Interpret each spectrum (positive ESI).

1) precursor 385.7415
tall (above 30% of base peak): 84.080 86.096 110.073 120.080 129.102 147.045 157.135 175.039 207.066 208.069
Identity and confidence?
Low-mass fragments fit 157.135 C8H17N2O+, 86.096 C5H12N+, 84.080 C5H10N+. Possible markers: 86.096 (leucine or isoleucine immonium), 84.080 (lysine or pipecolate immonium). Eluted at 273 s.

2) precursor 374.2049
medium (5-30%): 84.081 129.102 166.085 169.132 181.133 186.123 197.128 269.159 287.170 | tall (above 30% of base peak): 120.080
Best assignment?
Low-mass fragments fit 84.081 C5H10N+. Possible markers: 84.081 (lysine or pipecolate immonium). Eluted at 286 s.

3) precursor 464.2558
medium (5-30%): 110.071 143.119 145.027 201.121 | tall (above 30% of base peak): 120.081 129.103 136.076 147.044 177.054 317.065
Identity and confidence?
No confident match or formula. Eluted at 291 s.

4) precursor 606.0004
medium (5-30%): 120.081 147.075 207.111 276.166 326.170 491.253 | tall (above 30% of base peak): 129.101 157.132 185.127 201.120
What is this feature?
Low-mass fragments fit 147.075 C5H11N2O3+. Eluted at 314 s.

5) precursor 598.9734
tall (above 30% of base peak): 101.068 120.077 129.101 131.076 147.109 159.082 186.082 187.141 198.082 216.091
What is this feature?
No confident match or formula. Eluted at 317 s.

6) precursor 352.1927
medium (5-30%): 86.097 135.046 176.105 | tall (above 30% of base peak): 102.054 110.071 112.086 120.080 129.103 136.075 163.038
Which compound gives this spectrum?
Low-mass fragments fit 102.054 C4H8NO2+, 86.097 C5H12N+. Possible markers: 86.097 (leucine or isoleucine immonium). Eluted at 234 s.

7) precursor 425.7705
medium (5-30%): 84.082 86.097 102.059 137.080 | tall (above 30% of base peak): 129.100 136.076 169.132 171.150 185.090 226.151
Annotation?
Low-mass fragments fit 86.097 C5H12N+, 84.082 C5H10N+. Possible markers: 86.097 (leucine or isoleucine immonium), 84.082 (lysine or pipecolate immonium). Eluted at 296 s.

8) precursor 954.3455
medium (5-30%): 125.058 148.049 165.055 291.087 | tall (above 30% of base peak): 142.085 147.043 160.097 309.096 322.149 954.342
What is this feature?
Best ion formula, uncertain: C40H60NO25+. (p = 0.57). Eluted at 243 s.
Fragment ions: 954.342 precursor; 322.149 C13H24NO8+; 309.096 C15H17O7+; 291.087 C15H15O6+; 165.055 C9H9O3+; 160.097 C7H14NO3+; 147.043 C9H7O2+; 142.085 C7H12NO2+; 125.058 C7H9O2+

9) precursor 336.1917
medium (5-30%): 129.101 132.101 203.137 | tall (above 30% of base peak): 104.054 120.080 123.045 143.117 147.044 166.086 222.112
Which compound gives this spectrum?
Best ion formula, uncertain: C17H26N3O4+. (p = 0.58). Eluted at 272 s.
Candidates for C17H25N3O4 [M+H]+, with the chance of each: Gly-Leu-Phe, CC(C)CC(NC(=O)CN)C(=O)NC(Cc1ccccc1)C(=O)O: 0.22; Leu-Gly-Phe, CC(C)CC(N)C(=O)NCC(=O)NC(Cc1ccccc1)C(=O)O: 0.05; Gly-Ile-Phe, CCC(C)C(NC(=O)CN)C(=O)NC(Cc1ccccc1)C(=O)O: 0.03; none of these: 0.70
Fragment ions: 222.112 C12H16NO3+; 203.137 C9H19N2O3+; 166.086 C9H12NO2+; 147.044 C9H7O2+; 143.117 C7H15N2O+; 132.101 C6H14NO2+; 123.045 C7H7O2+

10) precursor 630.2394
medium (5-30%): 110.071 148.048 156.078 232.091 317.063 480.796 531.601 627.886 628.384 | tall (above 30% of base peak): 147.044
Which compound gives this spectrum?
Best ion formula, uncertain: C28H40NO15+. (p = 0.77). Eluted at 243 s.
Fragment ions: 317.063 C16H13O7+; 147.044 C9H7O2+

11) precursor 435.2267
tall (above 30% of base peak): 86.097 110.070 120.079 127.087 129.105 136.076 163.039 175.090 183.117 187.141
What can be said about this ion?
Ion C18H35N4O6S+, likely [M+H]+ of C18H34N4O6S; structure open. Likely class: Polypeptides. A better scan would help confirm this. (p = 0.89). Eluted at 250 s.
Candidates for C18H34N4O6S [M+H]+, with the chance of each: CSCCC(NC(=O)C(C)N)C(=O)NC(CC(C)C)C(=O)NC(C(=O)O)C(C)O (in silico): 0.07; CCC(C)C(NC(=O)C(CCSC)NC(=O)C(C)N)C(=O)NC(C(=O)O)C(C)O (in silico): 0.03; none of these: 0.90
Fragment ions: 183.117 C14H15+; 175.090 C7H15N2OS+; 163.039 C9H7O3+; 136.076 C8H10NO+; 127.087 C6H11N2O+; 110.070 C5H8N3+; 86.097 C5H12N+

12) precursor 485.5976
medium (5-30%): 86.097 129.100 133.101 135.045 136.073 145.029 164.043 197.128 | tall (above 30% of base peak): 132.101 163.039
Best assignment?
Low-mass fragments fit 86.097 C5H12N+. Possible markers: 86.097 (leucine or isoleucine immonium). Eluted at 253 s.

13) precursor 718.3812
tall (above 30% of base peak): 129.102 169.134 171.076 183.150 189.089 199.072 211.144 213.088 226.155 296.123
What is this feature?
Unassigned. Eluted at 306 s.

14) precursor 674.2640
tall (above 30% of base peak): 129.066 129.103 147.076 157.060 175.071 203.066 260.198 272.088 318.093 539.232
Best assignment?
Unassigned. Eluted at 269 s.

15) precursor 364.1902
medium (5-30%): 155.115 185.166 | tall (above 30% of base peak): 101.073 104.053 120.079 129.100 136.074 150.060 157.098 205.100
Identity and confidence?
Ion C15H30N3O5S+, likely [M+H]+ of C15H29N3O5S; structure open. Likely class: Carboxylic acids and derivatives. A better scan would help confirm this. (p = 0.90). Eluted at 265 s.
Fragment ions: 205.100 C8H17N2O2S+; 185.166 C10H21N2O+; 157.098 C7H13N2O2+; 136.074 C8H10NO+; 104.053 C4H10NS+

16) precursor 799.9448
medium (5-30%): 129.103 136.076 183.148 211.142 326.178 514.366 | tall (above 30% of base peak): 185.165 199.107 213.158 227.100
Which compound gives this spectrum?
No confident match or formula. Eluted at 360 s.

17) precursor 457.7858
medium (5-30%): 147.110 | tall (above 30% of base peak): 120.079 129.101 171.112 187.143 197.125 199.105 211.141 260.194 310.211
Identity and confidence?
Unassigned. Eluted at 313 s.

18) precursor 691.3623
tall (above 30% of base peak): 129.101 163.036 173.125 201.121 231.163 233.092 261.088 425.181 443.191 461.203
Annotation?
Unassigned. Eluted at 314 s.

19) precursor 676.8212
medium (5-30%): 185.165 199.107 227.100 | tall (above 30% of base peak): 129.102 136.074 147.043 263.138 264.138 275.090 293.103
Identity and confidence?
Unknown. Eluted at 330 s.

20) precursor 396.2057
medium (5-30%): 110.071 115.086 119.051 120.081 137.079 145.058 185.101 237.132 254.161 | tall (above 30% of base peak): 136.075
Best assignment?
Low-mass fragments fit 115.086 C5H11N2O+. Eluted at 276 s.

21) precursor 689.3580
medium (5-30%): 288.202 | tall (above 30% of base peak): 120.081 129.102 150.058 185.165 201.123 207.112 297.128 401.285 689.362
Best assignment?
Unassigned. Eluted at 334 s.

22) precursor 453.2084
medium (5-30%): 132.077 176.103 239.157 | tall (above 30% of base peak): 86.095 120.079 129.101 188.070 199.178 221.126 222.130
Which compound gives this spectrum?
Tentatively CC(O)C(N)C(=O)NC(Cc1ccccc1)C(=O)NC(Cc1c[nH]c2ccccc12)C(=O)O or a related isomer (C24H28N4O5, [M+H]+). A better scan would help confirm this. (p = 0.59). Eluted at 314 s.
Candidates for C24H28N4O5 [M+H]+, with the chance of each: CC(O)C(N)C(=O)NC(Cc1ccccc1)C(=O)NC(Cc1c[nH]c2ccccc12)C(=O)O: 0.59; none of these: 0.41
Fragment ions: 188.070 C11H10NO2+; 176.103 C6H14N3O3+; 132.077 C4H10N3O2+; 86.095 C5H12N+

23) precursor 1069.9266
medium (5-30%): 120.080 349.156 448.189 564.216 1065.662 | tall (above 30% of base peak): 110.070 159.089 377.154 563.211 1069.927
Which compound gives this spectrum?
Unknown. Eluted at 325 s.

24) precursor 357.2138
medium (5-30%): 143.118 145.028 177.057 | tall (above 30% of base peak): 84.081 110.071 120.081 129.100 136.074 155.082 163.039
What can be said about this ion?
Low-mass fragments fit 84.081 C5H10N+. Possible markers: 84.081 (lysine or pipecolate immonium). Eluted at 273 s.

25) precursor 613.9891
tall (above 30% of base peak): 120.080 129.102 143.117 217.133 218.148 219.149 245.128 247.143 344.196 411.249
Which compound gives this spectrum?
No confident match or formula. Eluted at 358 s.

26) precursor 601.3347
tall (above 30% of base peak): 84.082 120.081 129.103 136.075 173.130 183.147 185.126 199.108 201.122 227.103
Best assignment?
Low-mass fragments fit 84.082 C5H10N+. Possible markers: 84.082 (lysine or pipecolate immonium). Eluted at 307 s.

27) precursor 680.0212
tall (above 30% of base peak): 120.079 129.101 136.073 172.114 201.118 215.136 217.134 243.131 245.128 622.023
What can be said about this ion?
No confident match or formula. Eluted at 324 s.

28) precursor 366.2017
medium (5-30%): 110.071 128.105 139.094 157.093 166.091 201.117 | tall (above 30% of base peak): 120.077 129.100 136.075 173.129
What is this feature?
Ion C18H28N3O5+, likely [M+H]+ of C18H27N3O5; structure open. (p = 0.74). Eluted at 269 s.
Candidates for C18H27N3O5 [M+H]+, with the chance of each: Thr-Val-Phe, CC(C)C(NC(=O)C(N)C(C)O)C(=O)NC(Cc1ccccc1)C(=O)O: 0.14; Ser-Leu-Phe, CC(C)CC(NC(=O)C(N)CO)C(=O)NC(Cc1ccccc1)C(=O)O: 0.12; Leu-Ser-Phe, CC(C)CC(N)C(=O)NC(CO)C(=O)NC(Cc1ccccc1)C(=O)O: 0.10; Val-Thr-Phe, CC(C)C(N)C(=O)NC(C(=O)NC(Cc1ccccc1)C(=O)O)C(C)O: 0.05; Ser-Ile-Phe, CCC(C)C(NC(=O)C(N)CO)C(=O)NC(Cc1ccccc1)C(=O)O: 0.04; none of these: 0.55
Fragment ions: 173.129 C8H17N2O2+; 136.075 C8H10NO+; 128.105 C7H14NO+; 110.071 C5H8N3+

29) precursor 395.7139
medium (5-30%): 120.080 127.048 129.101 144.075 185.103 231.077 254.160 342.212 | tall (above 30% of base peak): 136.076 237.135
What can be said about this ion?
Unknown. Eluted at 265 s.

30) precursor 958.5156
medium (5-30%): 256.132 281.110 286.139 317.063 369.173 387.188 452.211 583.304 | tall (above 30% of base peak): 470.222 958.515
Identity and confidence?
Not annotated. Eluted at 322 s.

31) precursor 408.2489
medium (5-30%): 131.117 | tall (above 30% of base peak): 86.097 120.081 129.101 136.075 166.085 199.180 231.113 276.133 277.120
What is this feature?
Tentatively Leu-Ile-Tyr, CCC(C)C(NC(=O)C(N)CC(C)C)C(=O)NC(Cc1ccc(O)cc1)C(=O)O or a related isomer (C21H33N3O5, [M+H]+). (p = 0.50). Eluted at 289 s.
Fragment ions: 277.120 C14H17N2O4+; 276.133 C14H18N3O3+; 231.113 C13H15N2O2+; 199.180 C11H23N2O+; 166.085 C9H12NO2+; 136.075 C8H10NO+; 131.117 C6H15N2O+; 86.097 C5H12N+

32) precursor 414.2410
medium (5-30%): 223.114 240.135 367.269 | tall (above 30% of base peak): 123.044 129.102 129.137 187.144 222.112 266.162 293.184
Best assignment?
Low-mass fragments fit 129.137 C7H17N2+. Formula candidates: C20H36N3O4S+ (96% of fragment height). Eluted at 242 s.

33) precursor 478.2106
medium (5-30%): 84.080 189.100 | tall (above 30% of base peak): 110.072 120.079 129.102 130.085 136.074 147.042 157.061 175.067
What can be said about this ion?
Low-mass fragments fit 84.080 C5H10N+. Possible markers: 84.080 (lysine or pipecolate immonium). Eluted at 279 s.

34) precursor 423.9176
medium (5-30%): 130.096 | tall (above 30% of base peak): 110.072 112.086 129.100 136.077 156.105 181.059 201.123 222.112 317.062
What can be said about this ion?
Low-mass fragments fit 130.096 C5H12N3O+. Eluted at 240 s.

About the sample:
Sample origin: Solanum tuberosum
MS platform: maXis Impact
Preparation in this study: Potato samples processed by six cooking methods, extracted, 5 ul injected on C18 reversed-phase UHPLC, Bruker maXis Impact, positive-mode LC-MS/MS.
This injection: treatment: Baked; material: potato tuber; flesh color: Purple; strain: All Blue; method: C18 reversed-phase, positive polarity, maXis Impact
Title: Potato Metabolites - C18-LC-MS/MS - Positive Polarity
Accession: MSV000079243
